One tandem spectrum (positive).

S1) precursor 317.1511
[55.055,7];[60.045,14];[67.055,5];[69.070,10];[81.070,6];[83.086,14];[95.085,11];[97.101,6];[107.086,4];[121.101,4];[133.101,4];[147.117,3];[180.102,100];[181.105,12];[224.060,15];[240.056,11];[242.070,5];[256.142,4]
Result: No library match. No confident formula. Small ions: 97.101 C7H13+, 95.085 C7H11+, 83.086 C6H11+, 81.070 C6H9+, 69.070 C5H9+, 67.055 C5H7+, 60.045 C2H6NO+, 55.055 C4H7+. RT 309 s.
